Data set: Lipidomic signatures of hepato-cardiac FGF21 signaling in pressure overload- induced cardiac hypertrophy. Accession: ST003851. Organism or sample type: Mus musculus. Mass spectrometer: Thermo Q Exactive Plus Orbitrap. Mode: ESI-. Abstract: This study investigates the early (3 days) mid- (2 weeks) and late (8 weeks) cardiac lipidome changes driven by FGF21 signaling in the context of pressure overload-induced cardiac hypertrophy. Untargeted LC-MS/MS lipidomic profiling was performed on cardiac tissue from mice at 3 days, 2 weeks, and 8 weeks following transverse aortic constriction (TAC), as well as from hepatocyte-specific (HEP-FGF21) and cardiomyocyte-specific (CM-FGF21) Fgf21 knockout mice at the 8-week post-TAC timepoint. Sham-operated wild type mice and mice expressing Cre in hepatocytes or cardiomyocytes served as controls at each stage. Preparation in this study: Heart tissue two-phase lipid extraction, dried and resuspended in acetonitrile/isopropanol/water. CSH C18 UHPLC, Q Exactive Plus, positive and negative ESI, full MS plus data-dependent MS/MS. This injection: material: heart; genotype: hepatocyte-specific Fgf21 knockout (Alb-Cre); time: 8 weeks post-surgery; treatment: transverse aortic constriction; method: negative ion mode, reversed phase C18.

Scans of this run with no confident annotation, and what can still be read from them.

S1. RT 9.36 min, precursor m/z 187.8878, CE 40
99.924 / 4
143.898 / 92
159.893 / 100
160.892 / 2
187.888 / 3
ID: Reads as inorganic or metal-containing ion. Estimated probability 0.80.

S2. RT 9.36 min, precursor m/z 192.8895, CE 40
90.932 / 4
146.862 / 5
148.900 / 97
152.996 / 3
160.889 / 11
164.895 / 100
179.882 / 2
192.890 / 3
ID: Reads as inorganic or metal-containing ion. Estimated probability 0.80.

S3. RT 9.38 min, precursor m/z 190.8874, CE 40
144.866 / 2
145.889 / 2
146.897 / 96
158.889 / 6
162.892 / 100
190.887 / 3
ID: Reads as inorganic or metal-containing ion. Estimated probability 0.80.

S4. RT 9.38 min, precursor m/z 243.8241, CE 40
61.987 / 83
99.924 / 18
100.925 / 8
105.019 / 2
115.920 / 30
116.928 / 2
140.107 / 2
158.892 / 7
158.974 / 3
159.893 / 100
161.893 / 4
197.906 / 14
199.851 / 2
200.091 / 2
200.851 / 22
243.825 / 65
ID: Reads as inorganic or metal-containing ion. Estimated probability 0.80. The spectrum may be mixed.

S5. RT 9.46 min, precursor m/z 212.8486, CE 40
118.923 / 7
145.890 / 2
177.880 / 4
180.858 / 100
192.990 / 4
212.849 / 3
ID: Reads as inorganic or metal-containing ion. Estimated probability 0.80.

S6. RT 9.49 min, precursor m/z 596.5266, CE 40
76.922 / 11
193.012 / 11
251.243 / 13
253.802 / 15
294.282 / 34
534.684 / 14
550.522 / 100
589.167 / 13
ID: Ion formula C36H70NO5-; adduct and structure open. This scan alone may not settle the call.

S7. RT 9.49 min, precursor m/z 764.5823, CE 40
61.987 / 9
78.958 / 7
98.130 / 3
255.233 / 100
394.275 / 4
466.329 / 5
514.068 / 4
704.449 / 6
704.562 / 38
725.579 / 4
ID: Ion C41H83NO9P-, likely [M+HCOO]- of C40H82NO7P; structure open. Class: Glycerophospholipids. Estimated probability 0.96.
Peak formulas, by exact mass: 255.233 C16H31O2-; 394.275 C26H36NO2-

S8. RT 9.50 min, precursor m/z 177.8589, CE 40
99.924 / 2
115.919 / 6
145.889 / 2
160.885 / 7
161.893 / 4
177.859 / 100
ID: Reads as inorganic or metal-containing ion. Estimated probability 0.80.

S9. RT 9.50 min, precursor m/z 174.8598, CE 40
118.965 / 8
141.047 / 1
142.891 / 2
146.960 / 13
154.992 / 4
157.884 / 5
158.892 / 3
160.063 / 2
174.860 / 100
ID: Reads as inorganic or metal-containing ion. Estimated probability 0.80.

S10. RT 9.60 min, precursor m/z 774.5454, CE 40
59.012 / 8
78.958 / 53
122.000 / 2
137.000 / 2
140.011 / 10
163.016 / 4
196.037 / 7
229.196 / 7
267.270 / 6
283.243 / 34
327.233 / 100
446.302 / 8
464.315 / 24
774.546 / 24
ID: Tentatively the lipid PE O-40:7 (C45H78NO7P, [M-H]-). Estimated probability 0.58.
Peak formulas, by exact mass: 196.037 C5H11NO5P-; 229.196 C17H25-; 267.270 C18H35O-; 283.243 C21H31-; 327.233 C22H31O2-; 464.315 C23H47NO6P-; 774.546 precursor

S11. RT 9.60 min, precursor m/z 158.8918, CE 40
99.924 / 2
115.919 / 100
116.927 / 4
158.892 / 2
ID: Reads as inorganic or metal-containing ion. Estimated probability 0.80. The spectrum may be mixed.

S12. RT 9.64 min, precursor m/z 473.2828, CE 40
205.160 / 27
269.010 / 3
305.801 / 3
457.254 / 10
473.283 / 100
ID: Best ion formula, uncertain: C28H42O4P-. Estimated probability 0.53.
Peak formulas, by exact mass: 205.160 C14H21O-; 473.283 precursor
Candidates for C28H43O4P [M-H]-, with the chance of each: CC(C)(C)CC(C)(C)c1ccc(OP(=O)(O)Oc2ccc(C(C)(C)CC(C)(C)C)cc2)cc1 (0.36); none of these (0.64)

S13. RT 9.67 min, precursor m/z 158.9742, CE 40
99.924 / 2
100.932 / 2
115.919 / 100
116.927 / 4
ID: Reads as inorganic or metal-containing ion. Estimated probability 0.80.

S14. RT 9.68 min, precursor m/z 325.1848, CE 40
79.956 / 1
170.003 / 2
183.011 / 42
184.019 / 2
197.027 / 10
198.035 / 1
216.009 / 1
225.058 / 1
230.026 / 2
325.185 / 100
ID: [M-H]- of C18H30O3S; a weak lead is 4-dodecan-6-ylbenzenesulfonic acid, CCCCCCC(CCCCC)c1ccc(S(=O)(=O)O)cc1 or something close to it. Class: Benzene and substituted derivatives. Estimated probability 0.52.
Peak formulas, by exact mass: 183.011 C8H7O3S- (C10H22 lost); 197.027 C9H9O3S- (C9H20 lost); 325.185 precursor
Candidates for C18H30O3S [M-H]-, with the chance of each: 4-dodecan-3-ylbenzenesulfonic acid, CCCCCCCCCC(CC)c1ccc(S(=O)(=O)O)cc1 (0.30); 4-dodecan-2-ylbenzenesulfonic acid, CCCCCCCCCCC(C)c1ccc(S(=O)(=O)O)cc1 (0.09); 4-dodecan-6-ylbenzenesulfonic acid, CCCCCCC(CCCCC)c1ccc(S(=O)(=O)O)cc1 (0.03); 4-(4,6,8-trimethylnonan-3-yl)benzenesulfonic acid, CCC(c1ccc(S(=O)(=O)O)cc1)C(C)CC(C)CC(C)C (0.03); none of these (0.55)

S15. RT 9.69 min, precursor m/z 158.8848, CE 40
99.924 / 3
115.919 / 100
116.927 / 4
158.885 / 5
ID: Reads as inorganic or metal-containing ion. Estimated probability 0.80. The spectrum may be mixed.

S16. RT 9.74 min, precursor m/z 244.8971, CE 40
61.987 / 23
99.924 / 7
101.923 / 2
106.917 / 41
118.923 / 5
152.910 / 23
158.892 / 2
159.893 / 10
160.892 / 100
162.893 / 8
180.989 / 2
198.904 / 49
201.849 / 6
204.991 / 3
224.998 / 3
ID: Reads as inorganic or metal-containing ion. Estimated probability 0.80. The spectrum may be mixed.

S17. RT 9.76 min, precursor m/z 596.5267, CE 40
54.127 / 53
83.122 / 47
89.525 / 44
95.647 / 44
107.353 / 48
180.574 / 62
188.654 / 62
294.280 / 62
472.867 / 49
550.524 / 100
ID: Ion formula C36H70NO5-; adduct and structure open. Some main peaks are unassigned, so the spectrum may be mixed.

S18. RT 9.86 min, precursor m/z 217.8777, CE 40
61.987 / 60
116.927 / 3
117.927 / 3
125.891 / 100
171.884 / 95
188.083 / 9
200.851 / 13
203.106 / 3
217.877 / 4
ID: Reads as inorganic or metal-containing ion. Estimated probability 0.80.

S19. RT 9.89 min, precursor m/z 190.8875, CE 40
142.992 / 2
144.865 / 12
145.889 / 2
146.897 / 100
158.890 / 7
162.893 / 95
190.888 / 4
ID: Reads as inorganic or metal-containing ion. Estimated probability 0.80.

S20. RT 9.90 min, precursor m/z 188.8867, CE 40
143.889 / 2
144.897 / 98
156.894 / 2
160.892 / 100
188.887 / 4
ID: Reads as inorganic or metal-containing ion. Estimated probability 0.80.

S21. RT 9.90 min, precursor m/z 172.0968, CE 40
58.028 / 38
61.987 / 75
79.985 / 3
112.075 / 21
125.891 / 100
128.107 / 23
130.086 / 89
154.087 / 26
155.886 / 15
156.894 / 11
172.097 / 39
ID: Best ion formula, uncertain: C8H14NO3-. Some main peaks are unassigned, so the spectrum may be mixed.

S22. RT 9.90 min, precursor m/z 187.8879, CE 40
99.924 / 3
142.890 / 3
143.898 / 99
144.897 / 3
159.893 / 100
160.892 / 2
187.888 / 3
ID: Reads as inorganic or metal-containing ion. Estimated probability 0.80.
